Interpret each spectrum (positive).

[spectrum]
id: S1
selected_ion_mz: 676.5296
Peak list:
    mz 166.0690 abund 1
    mz 184.0733 abund 22 C5H15NO4P+
    mz 184.1047 abund 1
    mz 185.0766 abund 1
    mz 185.0874 abund 1
    mz 195.0370 abund 2
    mz 254.2496 abund 6 C16H32NO+
    mz 254.2595 abund 1
    mz 265.2579 abund 1
    mz 282.2798 abund 39 C18H36NO+
    mz 533.5092 abund 2 C32H70O3P+
    mz 550.4896 abund 9
    mz 561.4791 abund 1
    mz 658.4871 abund 2
    mz 659.5360 abund 1
    mz 676.5280 abund 100 C37H75NO7P+ (precursor)
A weak lead: PC O-29:1, C37H74NO7P, [M+H]+. A better scan would help confirm this. Confidence 0.63. RT = 339 s

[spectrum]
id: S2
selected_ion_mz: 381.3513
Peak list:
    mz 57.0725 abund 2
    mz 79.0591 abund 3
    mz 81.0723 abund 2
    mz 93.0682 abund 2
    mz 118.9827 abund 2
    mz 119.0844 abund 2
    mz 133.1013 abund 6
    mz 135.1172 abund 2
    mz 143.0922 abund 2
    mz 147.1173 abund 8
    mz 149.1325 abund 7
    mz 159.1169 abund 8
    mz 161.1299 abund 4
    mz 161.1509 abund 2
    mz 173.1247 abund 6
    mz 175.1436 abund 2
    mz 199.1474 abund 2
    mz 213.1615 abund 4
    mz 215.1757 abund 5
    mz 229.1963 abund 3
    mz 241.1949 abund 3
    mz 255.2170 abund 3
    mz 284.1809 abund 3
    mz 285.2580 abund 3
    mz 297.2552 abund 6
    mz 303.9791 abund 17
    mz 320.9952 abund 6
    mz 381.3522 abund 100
Fragments with one fitting formula: 159.1169 C12H15+, 149.1325 C11H17+, 147.1173 C11H15+, 143.0922 C5H11N4O+, 135.1172 C10H15+, 133.1013 C10H13+. RT = 348 s

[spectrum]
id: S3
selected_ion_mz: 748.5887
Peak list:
    mz 184.0724 abund 21 C5H15NO4P+
    mz 185.0756 abund 1
    mz 282.2812 abund 1
    mz 339.2928 abund 3
    mz 340.2912 abund 3
    mz 341.2939 abund 2
    mz 352.2851 abund 2
    mz 386.2792 abund 2
    mz 387.2842 abund 2
    mz 563.5380 abund 100 C37H71O3+
    mz 607.4982 abund 3
    mz 730.5643 abund 2
Best ion formula, uncertain: C41H83NO8P+. Confidence 0.88. RT = 367 s

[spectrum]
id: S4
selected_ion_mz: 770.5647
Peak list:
    mz 184.0739 abund 20 C5H15NO4P+
    mz 313.2752 abund 1
    mz 625.5283 abund 1
    mz 627.5341 abund 67 C41H71O4+
    mz 629.5260 abund 1
    mz 711.4285 abund 1
    mz 753.5446 abund 6 C43H78O8P+ loss of NH3
    mz 770.5676 abund 100 C43H81NO8P+ (precursor)
Best ion formula, uncertain: C43H81NO8P+. Confidence 0.86. RT = 372 s.
Chance of each structure for C43H77O8P [M+NH4]+: CCCCCC=CCC=CCCCCCCCCCC(=O)OC(COC(=O)CCCCCCCC=CCC=CCCCCC)COP(=O)(O)OCC 0.30 | CCCCCCC=CCC=CCCCCCCCC(=O)OCC(COP(=O)(O)OCC)OC(=O)CCCCCCCC=CCC=CCCCCCC 0.06 | CCCCC=CCC=CCCCCCCCC(=O)OCC(COP(=O)(O)OCC)OC(=O)CCCCCCCCCC=CCC=CCCCCCC 0.03 | not listed 0.61

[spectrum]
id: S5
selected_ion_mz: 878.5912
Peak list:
    mz 184.0746 abund 9
    mz 195.0321 abund 1
    mz 198.1552 abund 2
    mz 245.2177 abund 2
    mz 262.2522 abund 11 C18H32N+
    mz 356.3451 abund 2
    mz 509.2238 abund 1
    mz 578.5215 abund 1
    mz 588.5686 abund 4
    mz 600.5718 abund 28
    mz 601.5667 abund 2
    mz 602.5886 abund 7 C40H76NO2+
    mz 618.5696 abund 19
    mz 618.6027 abund 8
    mz 636.5731 abund 4
    mz 645.5030 abund 2
    mz 679.5771 abund 2
    mz 693.5463 abund 2
    mz 693.5862 abund 8
    mz 694.4943 abund 2
    mz 695.4847 abund 1
    mz 706.5359 abund 10 C38H76NO8S+
    mz 754.5463 abund 13
    mz 780.6364 abund 100 C46H86NO8+ loss of H2O4S
    mz 781.5737 abund 2
    mz 798.6422 abund 31 C46H88NO9+ loss of SO3
    mz 798.6785 abund 6
    mz 860.6135 abund 8
Probably SHexCer 40:2;O3, C46H87NO12S, as [M+H]+. A better scan would help confirm this. Confidence 0.75. RT = 373 s

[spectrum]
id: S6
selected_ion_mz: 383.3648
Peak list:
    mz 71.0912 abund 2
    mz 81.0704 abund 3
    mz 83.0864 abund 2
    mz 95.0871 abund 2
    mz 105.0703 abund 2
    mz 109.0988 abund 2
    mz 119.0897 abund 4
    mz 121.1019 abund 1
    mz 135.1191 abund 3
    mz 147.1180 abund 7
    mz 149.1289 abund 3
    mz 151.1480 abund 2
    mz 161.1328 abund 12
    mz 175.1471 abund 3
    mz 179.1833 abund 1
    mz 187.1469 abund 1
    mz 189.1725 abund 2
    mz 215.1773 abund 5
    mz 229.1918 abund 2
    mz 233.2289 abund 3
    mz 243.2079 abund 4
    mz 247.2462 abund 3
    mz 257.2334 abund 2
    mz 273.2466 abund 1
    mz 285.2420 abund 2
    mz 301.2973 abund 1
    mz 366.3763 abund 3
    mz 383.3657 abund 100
Ion formula C28H47+; adduct and structure open. RT = 384 s

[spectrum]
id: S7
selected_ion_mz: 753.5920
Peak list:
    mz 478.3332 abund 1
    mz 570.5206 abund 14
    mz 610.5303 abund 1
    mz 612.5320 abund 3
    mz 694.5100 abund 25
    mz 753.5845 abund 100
Ion formula C41H83N2NaO6P+; adduct and structure open. RT = 403 s

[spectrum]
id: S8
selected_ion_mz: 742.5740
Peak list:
    mz 184.0733 abund 20 C5H15NO4P+
    mz 339.2879 abund 2
    mz 601.5181 abund 100 C39H69O4+
    mz 627.5338 abund 6 C41H71O4+
    mz 725.4965 abund 1
    mz 734.5680 abund 2
Likely formula C42H80NO7P ([M+H]+, ion C42H81NO7P+). A better scan would help confirm this. Confidence 0.81. RT = 408 s

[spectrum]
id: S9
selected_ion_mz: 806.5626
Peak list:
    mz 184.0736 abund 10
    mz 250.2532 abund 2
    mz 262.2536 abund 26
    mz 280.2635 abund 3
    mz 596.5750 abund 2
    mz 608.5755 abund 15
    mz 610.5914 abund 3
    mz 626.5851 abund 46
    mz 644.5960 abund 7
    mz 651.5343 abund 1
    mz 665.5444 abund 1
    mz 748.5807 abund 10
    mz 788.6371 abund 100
Best ion formula, uncertain: C44H82NNaO8P+. The call may need more than this one scan. RT = 425 s

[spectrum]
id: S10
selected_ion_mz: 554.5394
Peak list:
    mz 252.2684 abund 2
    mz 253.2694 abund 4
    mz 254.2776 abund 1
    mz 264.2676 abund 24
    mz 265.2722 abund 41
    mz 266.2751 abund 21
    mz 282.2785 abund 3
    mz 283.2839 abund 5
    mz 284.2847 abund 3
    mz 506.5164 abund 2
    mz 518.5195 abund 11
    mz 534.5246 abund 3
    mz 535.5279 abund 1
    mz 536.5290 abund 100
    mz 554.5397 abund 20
Best ion formula, uncertain: C35H70NO3+. The selected precursor is its M+2 isotope peak. RT = 432 s

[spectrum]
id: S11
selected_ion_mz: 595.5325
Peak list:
    mz 257.2451 abund 11
    mz 264.2711 abund 27
    mz 265.2770 abund 54
    mz 313.2723 abund 70 C19H37O3+
    mz 339.2878 abund 73 C21H39O3+
    mz 534.5363 abund 23
    mz 577.5215 abund 68 C37H69O4+ loss of H2O
    mz 577.5583 abund 100
    mz 595.5266 abund 49 C37H71O5+ (precursor)
Ion formula C37H71O5+; adduct and structure open. Likely class: Glycerolipids. Confidence 1.00. RT = 433 s

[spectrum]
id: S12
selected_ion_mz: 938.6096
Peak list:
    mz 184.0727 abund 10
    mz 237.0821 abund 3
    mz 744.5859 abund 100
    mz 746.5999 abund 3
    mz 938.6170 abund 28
Best ion formula, uncertain: C49H90NNaO12P+. This ion alone may not settle the call. Confidence 0.62. RT = 437 s

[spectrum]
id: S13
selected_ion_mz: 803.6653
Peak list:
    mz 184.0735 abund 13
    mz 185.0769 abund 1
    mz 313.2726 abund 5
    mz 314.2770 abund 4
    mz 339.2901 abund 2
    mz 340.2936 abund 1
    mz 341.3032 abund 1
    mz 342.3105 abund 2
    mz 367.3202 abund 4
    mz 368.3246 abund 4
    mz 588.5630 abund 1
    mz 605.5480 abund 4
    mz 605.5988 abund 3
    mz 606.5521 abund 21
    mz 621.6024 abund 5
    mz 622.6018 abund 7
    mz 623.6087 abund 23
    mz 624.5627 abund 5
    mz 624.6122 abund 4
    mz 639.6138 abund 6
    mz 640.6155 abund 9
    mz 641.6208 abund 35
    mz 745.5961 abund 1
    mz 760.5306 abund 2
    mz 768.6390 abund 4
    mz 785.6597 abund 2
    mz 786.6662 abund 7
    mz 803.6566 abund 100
Losses from the precursor: C6H10O5 to 641.6208, C6H12O6 to 623.6087. RT = 459 s

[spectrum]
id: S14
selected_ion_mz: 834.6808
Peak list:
    mz 184.0738 abund 13 C9H12O4+•
    mz 185.0760 abund 2
    mz 262.2545 abund 9 C18H32N+
    mz 264.2699 abund 9 C18H34N+
    mz 290.2835 abund 2
    mz 636.6070 abund 12 C44H78NO+
    mz 649.6094 abund 3
    mz 650.5734 abund 1
    mz 651.5883 abund 4
    mz 654.6158 abund 40
    mz 672.6309 abund 5 C44H82NO3+
    mz 775.5726 abund 5
    mz 775.6047 abund 2
    mz 776.6163 abund 17 C47H84O8+•
    mz 789.6076 abund 2
    mz 816.6687 abund 100 C50H90NO7+ loss of H2O
A weak lead: HexCer 44:4;O2, C50H91NO8, [M+H]+. Confidence 0.51. RT = 462 s

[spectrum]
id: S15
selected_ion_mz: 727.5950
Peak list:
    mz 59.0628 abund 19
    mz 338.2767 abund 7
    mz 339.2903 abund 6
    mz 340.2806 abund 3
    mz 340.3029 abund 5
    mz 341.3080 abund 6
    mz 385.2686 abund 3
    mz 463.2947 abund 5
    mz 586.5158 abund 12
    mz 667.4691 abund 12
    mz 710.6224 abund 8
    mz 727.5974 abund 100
Ion formula C45H79N2O5+; adduct and structure open. This ion alone may not settle the call. RT = 482 s

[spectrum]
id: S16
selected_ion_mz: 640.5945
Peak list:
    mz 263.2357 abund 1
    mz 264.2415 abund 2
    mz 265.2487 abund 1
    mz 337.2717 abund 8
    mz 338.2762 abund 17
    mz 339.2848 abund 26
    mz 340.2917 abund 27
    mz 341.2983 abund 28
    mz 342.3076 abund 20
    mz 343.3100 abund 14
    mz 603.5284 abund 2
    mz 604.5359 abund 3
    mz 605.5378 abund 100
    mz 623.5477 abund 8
Best ion formula, uncertain: C41H79NNaO2+. This ion alone may not settle the call. Much of the strong signal is not assigned to this ion. RT = 488 s

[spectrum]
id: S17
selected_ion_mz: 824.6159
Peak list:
    mz 120.9645 abund 1
    mz 164.0085 abund 3
    mz 184.0741 abund 2 C5H15NO4P+
    mz 252.2665 abund 1
    mz 264.2674 abund 6 C18H34N+
    mz 278.2850 abund 1 C19H36N+
    mz 282.2797 abund 1
    mz 398.4007 abund 1
    mz 441.2342 abund 1
    mz 632.6290 abund 2
    mz 635.6554 abund 1 C46H83+
    mz 636.6547 abund 3
    mz 644.6299 abund 15
    mz 646.6473 abund 2
    mz 661.6088 abund 5
    mz 662.6430 abund 5
    mz 683.5936 abund 10
    mz 765.5782 abund 2 C45H82O7P+ loss of C2H5NO
    mz 781.5679 abund 8 C44H80NO8P+•
    mz 806.6759 abund 3
    mz 816.7032 abund 1
    mz 822.0439 abund 1
    mz 824.6119 abund 100 C47H87NO8P+ (precursor)
Best ion formula, uncertain: C47H87NO8P+. Confidence 0.56. RT = 513 s

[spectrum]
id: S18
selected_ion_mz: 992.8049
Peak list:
    mz 184.0730 abund 1
    mz 305.2830 abund 3
    mz 306.2806 abund 7 C20H36NO+
    mz 307.3124 abund 1
    mz 308.2947 abund 100 C20H38NO+
    mz 310.3117 abund 6 C20H40NO+
    mz 585.5211 abund 2
    mz 587.5399 abund 46 C39H71O3+
    mz 589.5517 abund 3
    mz 624.4053 abund 2
    mz 689.6480 abund 4 C45H85O4+
    mz 724.5356 abund 4
    mz 726.5433 abund 12 C41H77NO7P+
    mz 728.5492 abund 2
    mz 844.6785 abund 5 C48H95NO8P+
    mz 845.6718 abund 5
    mz 845.7027 abund 3
    mz 868.6408 abund 2
    mz 932.5897 abund 2
    mz 932.7123 abund 1
    mz 992.7987 abund 99 C59H111NO8P+ (precursor)
Likely formula C59H110NO8P ([M+H]+, ion C59H111NO8P+). Confidence 0.78. RT = 520 s.
Chance of each structure for C59H110NO8P [M+H]+: CCCCC=CCCCCCCCCCCCCOCC(COP(=O)(O)OCCNC(=O)CCCCCCCC=CCCCCCCCC)OC(=O)CCCCCCCC=CCC=CCCCCC 0.30 | not listed 0.70

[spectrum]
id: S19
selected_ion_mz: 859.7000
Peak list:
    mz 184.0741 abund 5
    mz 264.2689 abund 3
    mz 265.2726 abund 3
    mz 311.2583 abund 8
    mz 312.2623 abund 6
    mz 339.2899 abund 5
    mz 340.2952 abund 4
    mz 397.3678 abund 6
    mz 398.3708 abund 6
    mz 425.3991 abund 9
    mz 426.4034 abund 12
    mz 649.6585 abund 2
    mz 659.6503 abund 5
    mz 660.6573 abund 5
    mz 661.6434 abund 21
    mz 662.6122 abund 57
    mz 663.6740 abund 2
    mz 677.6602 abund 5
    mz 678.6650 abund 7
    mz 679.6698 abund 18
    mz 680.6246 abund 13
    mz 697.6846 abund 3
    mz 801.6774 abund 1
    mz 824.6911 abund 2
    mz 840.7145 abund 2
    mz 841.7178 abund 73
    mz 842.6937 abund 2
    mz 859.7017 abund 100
Best ion formula, uncertain: C49H97NO8P+. The selected precursor is its M+1 isotope peak. Confidence 0.62. RT = 522 s

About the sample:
Sample origin: Mus musculus
Study design: Male mice of three strains (BKS, BL6, BTBR) with wild-type or db/+ or ob/+ genotypes were fed a control diet or a 54% lard high-fat diet for about 32 weeks. Lipidomics of sciatic nerve was used to find lipid changes linked to diet-induced peripheral neuropathy.
Sample metadata: time: 36 weeks of age; treatment: control diet; genotype: wild type; material: sciatic nerve; strain: BL6 (C57BL/6J); method: QTOF positive mode
Project: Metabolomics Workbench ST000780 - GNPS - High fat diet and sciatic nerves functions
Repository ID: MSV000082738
